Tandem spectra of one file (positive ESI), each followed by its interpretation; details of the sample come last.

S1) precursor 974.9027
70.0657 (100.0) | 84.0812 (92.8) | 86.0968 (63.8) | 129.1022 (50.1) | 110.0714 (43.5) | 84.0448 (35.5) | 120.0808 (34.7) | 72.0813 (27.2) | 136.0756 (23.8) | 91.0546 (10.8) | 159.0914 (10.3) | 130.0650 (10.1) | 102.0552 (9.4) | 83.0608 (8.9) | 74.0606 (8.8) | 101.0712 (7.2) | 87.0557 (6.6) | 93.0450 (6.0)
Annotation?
By mass alone: 159.0914 C10H11N2+, 130.0650 C9H8N+, 120.0808 C8H10N+, 110.0714 C5H8N3+, 102.0552 C4H8NO2+, 101.0712 C4H9N2O+, 93.0450 C5H5N2+, 91.0546 C7H7+, 87.0557 C3H7N2O+, 86.0968 C5H12N+, 84.0812 C5H10N+, 84.0448 C4H6NO+, 83.0608 C4H7N2+, 74.0606 C3H8NO+, 72.0813 C4H10N+, 70.0657 C4H8N+. Possible markers: 120.0808 (phenylalanine immonium), 110.0714 (histidine immonium), 86.0968 (leucine or isoleucine immonium). RT 6.0 min.

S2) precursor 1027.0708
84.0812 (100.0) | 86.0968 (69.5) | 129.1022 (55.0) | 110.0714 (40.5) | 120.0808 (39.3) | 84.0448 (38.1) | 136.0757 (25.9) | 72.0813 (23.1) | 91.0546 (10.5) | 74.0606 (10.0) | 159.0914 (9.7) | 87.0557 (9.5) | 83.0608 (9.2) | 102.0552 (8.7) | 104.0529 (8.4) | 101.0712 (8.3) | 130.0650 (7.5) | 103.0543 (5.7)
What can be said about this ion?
By mass alone: 159.0914 C10H11N2+, 130.0650 C9H8N+, 120.0808 C8H10N+, 110.0714 C5H8N3+, 103.0543 C8H7+, 102.0552 C4H8NO2+, 101.0712 C4H9N2O+, 91.0546 C7H7+, 87.0557 C3H7N2O+, 86.0968 C5H12N+, 84.0812 C5H10N+, 84.0448 C4H6NO+, 83.0608 C4H7N2+, 74.0606 C3H8NO+, 72.0813 C4H10N+. Possible markers: 120.0808 (phenylalanine immonium), 110.0714 (histidine immonium), 86.0968 (leucine or isoleucine immonium). RT 6.0 min.

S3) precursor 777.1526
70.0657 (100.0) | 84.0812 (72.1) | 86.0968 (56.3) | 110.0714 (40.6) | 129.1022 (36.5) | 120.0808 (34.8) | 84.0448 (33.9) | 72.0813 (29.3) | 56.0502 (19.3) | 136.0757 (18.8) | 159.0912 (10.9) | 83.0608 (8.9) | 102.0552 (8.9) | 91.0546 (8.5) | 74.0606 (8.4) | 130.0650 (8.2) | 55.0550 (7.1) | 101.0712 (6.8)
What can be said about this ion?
By mass alone: 159.0912 C10H11N2+, 130.0650 C9H8N+, 120.0808 C8H10N+, 110.0714 C5H8N3+, 102.0552 C4H8NO2+, 101.0712 C4H9N2O+, 91.0546 C7H7+, 86.0968 C5H12N+, 84.0812 C5H10N+, 84.0448 C4H6NO+, 83.0608 C4H7N2+, 74.0606 C3H8NO+, 72.0813 C4H10N+, 70.0657 C4H8N+, 56.0502 C3H6N+, 55.0550 C4H7+. Possible markers: 120.0808 (phenylalanine immonium), 110.0714 (histidine immonium), 86.0968 (leucine or isoleucine immonium). RT 6.0 min.

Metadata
Organism: Mus musculus
Mass spectrometer: Q Exactive Plus
This injection: material: liver; method: C8 column, positive mode, Q Exactive Plus; treatment: infected, benznidazole; strain: C3H/HeJ; time: 17 days after infection; health: acute Chagas disease
Data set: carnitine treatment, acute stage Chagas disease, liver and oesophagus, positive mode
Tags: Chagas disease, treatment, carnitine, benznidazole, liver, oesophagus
